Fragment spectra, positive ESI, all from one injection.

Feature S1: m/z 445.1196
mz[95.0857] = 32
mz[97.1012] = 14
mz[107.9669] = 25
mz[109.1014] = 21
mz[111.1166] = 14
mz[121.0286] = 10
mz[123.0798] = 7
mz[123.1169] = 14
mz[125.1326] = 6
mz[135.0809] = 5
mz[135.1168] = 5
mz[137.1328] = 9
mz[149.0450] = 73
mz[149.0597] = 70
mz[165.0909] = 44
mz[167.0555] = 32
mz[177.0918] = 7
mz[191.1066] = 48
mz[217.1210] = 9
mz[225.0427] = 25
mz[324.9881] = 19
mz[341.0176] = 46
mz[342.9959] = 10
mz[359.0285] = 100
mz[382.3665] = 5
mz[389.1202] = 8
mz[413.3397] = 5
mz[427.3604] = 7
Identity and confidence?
Small ions: 137.1328 C10H17+, 125.1326 C9H17+, 123.1169 C9H15+, 111.1166 C8H15+, 109.1014 C8H13+, 97.1012 C7H13+, 95.0857 C7H11+. tR 39.8 min.

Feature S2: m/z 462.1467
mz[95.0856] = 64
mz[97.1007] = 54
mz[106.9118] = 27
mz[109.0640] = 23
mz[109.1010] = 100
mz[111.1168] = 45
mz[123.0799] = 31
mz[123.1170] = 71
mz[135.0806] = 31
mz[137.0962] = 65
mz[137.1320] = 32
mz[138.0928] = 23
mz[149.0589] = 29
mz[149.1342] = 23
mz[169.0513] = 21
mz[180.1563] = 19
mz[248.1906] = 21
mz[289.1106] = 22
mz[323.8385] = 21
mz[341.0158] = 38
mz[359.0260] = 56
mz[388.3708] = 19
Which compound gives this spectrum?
Small ions: 137.1320 C10H17+, 123.1170 C9H15+, 111.1168 C8H15+, 109.1010 C8H13+, 97.1007 C7H13+, 95.0856 C7H11+. tR 40.3 min.

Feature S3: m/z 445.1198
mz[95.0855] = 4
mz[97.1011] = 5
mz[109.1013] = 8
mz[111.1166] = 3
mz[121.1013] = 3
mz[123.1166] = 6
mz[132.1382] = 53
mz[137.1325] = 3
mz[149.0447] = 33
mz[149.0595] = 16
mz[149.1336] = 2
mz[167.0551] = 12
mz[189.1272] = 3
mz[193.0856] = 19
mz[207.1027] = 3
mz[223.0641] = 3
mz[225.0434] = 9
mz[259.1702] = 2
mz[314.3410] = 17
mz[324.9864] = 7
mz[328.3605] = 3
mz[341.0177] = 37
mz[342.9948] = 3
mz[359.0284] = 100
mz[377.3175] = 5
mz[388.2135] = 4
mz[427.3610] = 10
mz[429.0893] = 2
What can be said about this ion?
Likely siloxane background ion. Confidence 0.95. tR 40.9 min.

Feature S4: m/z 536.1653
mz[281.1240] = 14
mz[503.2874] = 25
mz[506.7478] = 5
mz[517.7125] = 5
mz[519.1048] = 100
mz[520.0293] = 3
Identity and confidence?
Likely siloxane background ion. A better scan would help confirm this. Confidence 0.93. tR 40.7 min.

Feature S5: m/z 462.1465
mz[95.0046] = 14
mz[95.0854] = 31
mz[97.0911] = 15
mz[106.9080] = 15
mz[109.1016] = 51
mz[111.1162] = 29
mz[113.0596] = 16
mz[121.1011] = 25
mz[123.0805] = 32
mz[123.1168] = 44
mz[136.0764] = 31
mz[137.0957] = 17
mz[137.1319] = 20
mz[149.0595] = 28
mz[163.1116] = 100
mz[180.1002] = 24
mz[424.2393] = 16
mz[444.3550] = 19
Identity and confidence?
Small ions: 137.1319 C10H17+, 136.0764 C8H10NO+, 123.1168 C9H15+, 121.1011 C9H13+, 111.1162 C8H15+, 109.1016 C8H13+, 95.0854 C7H11+. tR 41.4 min.

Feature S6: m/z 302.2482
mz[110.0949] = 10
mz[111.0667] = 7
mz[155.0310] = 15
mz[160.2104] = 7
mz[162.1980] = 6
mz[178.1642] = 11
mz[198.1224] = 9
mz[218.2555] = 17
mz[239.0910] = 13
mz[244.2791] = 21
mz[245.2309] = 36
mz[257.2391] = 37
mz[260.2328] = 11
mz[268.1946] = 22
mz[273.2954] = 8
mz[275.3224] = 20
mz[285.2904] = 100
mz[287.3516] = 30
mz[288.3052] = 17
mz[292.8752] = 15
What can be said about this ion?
Tentative composition C20H32NO+. A better scan would help confirm this. tR 31.5 min.

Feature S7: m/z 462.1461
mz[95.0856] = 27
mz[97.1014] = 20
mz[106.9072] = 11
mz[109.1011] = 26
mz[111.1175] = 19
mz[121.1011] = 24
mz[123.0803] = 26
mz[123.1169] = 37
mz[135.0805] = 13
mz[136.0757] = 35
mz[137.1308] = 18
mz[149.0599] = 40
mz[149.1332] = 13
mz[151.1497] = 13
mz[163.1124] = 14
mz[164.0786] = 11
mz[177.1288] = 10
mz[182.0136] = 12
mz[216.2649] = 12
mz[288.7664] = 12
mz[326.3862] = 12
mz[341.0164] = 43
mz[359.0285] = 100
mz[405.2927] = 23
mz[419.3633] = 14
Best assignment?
Tentative composition C22H30ClNNaO4S+. Confidence 0.75. tR 45.0 min.
Peak assignments: 95.0856 = C7H11+ | 97.1014 = C7H13+ | 109.1011 = C8H13+ | 111.1175 = C8H15+ | 121.1011 = C9H13+ | 123.0803 = C8H11O+ | 123.1169 = C9H15+ | 135.0805 = C9H11O+ | 136.0757 = C8H10NO+ | 149.0599 = C9H9O2+ | 149.1332 = C11H17+ | 163.1124 = C11H15O+

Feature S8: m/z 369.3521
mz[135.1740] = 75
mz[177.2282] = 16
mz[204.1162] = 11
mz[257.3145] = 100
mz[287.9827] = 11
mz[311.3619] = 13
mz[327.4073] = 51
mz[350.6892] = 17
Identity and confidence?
Ion formula C27H45+; adduct and structure open. A better scan would help confirm this. Much of the strong signal is not assigned to this ion. tR 36.2 min.

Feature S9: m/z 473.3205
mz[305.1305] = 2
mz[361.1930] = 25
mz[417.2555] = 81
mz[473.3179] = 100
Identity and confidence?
Likely formula C29H45O3P ([M+H]+, ion C29H46O3P+). Confidence 0.70. tR 39.5 min.
Peak assignments: 361.1930 = C21H30O3P+ | 417.2555 = C25H38O3P+ (C4H8 lost) | 473.3179 = C29H46O3P+ (precursor)
Possible structures for C29H45O3P [M+H]+ (probability): CC(C)(C)c1ccc(OP(C)(=O)Oc2ccc(C(C)(C)C)cc2C(C)(C)C)c(C(C)(C)C)c1 (0.30) | bis(2,4-ditert-butylphenyl) methyl phosphite, COP(Oc1ccc(C(C)(C)C)cc1C(C)(C)C)Oc1ccc(C(C)(C)C)cc1C(C)(C)C (0.11) | Cc1cc(C(C)(C)C)c(OP(O)Oc2ccc(C(C)(C)C)cc2C(C)(C)C)c(C(C)(C)C)c1 (0.04) | Cc1cc(C(C)(C)C)cc(C(C)(C)C)c1OP(O)Oc1ccc(C(C)(C)C)cc1C(C)(C)C (0.03) | none of these (0.52)

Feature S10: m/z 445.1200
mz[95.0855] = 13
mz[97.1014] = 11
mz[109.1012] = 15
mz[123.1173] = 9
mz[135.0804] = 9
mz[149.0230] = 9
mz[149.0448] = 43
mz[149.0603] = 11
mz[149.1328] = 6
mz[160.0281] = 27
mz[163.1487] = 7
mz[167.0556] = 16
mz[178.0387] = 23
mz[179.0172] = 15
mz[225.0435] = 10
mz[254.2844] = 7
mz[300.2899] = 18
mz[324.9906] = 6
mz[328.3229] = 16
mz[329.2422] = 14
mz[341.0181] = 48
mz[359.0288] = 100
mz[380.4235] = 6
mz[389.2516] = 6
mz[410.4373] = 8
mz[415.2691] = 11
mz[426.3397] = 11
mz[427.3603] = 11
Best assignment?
Small ions: 163.1487 C12H19+, 149.1328 C11H17+, 123.1173 C9H15+, 109.1012 C8H13+, 97.1014 C7H13+, 95.0855 C7H11+. tR 32.6 min.

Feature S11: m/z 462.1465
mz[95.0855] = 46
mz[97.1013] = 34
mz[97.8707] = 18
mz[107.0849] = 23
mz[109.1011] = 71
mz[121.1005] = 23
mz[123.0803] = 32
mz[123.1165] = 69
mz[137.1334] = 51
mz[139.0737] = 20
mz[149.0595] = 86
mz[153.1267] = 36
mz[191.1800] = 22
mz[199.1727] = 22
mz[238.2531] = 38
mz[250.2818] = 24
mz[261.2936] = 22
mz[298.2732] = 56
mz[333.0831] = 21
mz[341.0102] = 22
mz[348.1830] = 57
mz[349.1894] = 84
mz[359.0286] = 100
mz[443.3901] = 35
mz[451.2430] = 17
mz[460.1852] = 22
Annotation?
Tentative composition C22H30ClNNaO4S+. Confidence 0.58. tR 34.8 min.
Peak assignments: 95.0855 = C7H11+ | 97.1013 = C7H13+ | 107.0849 = C8H11+ | 109.1011 = C8H13+ | 121.1005 = C9H13+ | 123.0803 = C8H11O+ | 123.1165 = C9H15+ | 137.1334 = C10H17+ | 139.0737 = C6H12NaO2+ | 149.0595 = C9H9O2+ | 153.1267 = C10H17O+ | 191.1800 = C14H23+
Possible structures for C22H30ClNO4S [M+Na]+ (probability): Cc1cc(Cl)ccc1S(=O)(=O)NCC1C2CCC(CC2)C1C=CCCCC(=O)O (0.38) | none of these (0.62)

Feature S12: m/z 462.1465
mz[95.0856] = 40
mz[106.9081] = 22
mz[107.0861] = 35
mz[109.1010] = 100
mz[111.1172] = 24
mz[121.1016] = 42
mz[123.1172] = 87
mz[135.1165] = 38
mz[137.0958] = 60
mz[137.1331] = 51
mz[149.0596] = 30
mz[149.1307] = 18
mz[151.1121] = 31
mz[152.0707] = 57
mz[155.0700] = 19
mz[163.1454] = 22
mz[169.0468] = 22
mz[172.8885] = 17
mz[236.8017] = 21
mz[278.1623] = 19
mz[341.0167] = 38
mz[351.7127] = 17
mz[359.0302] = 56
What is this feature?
[M+Na]+ of C22H30ClNO4S; best candidate, uncertain: Cc1cc(Cl)ccc1S(=O)(=O)NCC1C2CCC(CC2)C1C=CCCCC(=O)O. Confidence 0.66. tR 39.3 min.
Peak assignments: 95.0856 = C7H11+ | 107.0861 = C8H11+ | 109.1010 = C8H13+ | 111.1172 = C8H15+ | 121.1016 = C9H13+ | 123.1172 = C9H15+ | 135.1165 = C10H15+ | 137.0958 = C9H13O+ | 137.1331 = C10H17+ | 149.0596 = C9H9O2+ | 151.1121 = C10H15O+ | 152.0707 = C8H10NO2+ | 155.0700 = C8H11O3+ | 169.0468 = C6H10NaO4+
Possible structures for C22H30ClNO4S [M+Na]+ (probability): Cc1cc(Cl)ccc1S(=O)(=O)NCC1C2CCC(CC2)C1C=CCCCC(=O)O (0.66) | none of these (0.34)

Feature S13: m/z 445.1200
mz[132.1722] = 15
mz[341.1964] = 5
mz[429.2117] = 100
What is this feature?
Likely siloxane background ion. A better scan would help confirm this. Confidence 0.93. tR 42.9 min.

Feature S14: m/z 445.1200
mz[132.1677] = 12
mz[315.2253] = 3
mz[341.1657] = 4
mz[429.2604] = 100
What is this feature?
Tentative composition C22H27ClNaO4S+. Another ion of the same compound would help confirm this. Much of the strong signal is not assigned to this ion. tR 45.0 min.

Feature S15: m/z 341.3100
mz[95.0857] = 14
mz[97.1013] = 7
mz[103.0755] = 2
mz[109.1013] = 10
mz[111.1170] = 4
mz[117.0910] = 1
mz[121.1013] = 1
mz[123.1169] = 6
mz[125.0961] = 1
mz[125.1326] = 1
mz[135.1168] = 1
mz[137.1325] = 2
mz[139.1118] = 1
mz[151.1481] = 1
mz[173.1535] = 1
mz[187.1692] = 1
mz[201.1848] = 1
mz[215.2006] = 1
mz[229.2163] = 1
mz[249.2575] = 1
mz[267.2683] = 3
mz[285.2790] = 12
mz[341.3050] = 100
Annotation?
Small ions: 137.1325 C10H17+, 125.1326 C9H17+, 123.1169 C9H15+, 111.1170 C8H15+, 109.1013 C8H13+, 97.1013 C7H13+, 95.0857 C7H11+. tR 32.1 min.

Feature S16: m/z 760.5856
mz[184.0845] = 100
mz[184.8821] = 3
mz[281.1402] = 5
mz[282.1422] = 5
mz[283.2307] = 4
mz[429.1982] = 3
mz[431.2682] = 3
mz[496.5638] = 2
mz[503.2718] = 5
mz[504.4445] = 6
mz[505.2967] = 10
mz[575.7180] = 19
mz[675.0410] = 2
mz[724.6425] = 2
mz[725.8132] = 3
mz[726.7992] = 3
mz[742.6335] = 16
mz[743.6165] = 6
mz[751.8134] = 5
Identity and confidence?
Tentative composition C42H83NO8P+. A better scan would help confirm this. tR 31.4 min.

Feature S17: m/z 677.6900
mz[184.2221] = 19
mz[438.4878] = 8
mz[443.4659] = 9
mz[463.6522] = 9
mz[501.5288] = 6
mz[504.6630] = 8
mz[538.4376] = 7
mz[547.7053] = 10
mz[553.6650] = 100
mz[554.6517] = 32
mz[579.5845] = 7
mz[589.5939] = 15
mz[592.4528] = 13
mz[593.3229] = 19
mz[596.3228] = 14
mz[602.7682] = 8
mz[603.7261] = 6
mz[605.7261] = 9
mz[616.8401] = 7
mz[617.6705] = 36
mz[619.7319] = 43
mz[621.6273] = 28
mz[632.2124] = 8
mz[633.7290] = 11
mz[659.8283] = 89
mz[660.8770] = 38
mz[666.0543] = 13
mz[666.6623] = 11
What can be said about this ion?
Precursor loses C4H8 to 621.6273, C2H4O2 to 617.6705. tR 39.6 min.

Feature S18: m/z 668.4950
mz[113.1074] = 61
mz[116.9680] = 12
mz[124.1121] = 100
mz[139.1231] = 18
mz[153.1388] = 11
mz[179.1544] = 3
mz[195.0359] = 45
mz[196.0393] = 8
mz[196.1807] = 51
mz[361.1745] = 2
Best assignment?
Small ions: 153.1388 C9H17N2+, 139.1231 C8H15N2+, 124.1121 C8H14N+, 113.1074 C6H13N2+. Ranked ion formulas (unconfirmed): C35H66N5O7+, score 0.14. tR 38.7 min.

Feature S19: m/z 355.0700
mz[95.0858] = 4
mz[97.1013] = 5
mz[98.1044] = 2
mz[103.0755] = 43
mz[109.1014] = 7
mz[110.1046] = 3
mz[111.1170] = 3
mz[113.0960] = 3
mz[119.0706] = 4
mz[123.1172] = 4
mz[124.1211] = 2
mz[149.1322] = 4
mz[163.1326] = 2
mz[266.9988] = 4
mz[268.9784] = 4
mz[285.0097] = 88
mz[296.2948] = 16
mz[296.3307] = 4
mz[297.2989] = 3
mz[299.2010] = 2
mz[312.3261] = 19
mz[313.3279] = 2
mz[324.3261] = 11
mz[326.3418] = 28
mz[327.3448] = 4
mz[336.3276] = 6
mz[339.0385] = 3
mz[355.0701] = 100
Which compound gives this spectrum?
Small ions: 109.1014 C8H13+, 97.1013 C7H13+. tR 35.6 min.

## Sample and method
Source: Homo sapiens
Acquired on: LTQ Orbitrap Velos
Run details: time: 12 h; method: lipidomics LC-MS/MS positive mode, HSS T3 column, LTQ Orbitrap Velos; treatment: mock infection; material: primary human airway epithelial cells
Study: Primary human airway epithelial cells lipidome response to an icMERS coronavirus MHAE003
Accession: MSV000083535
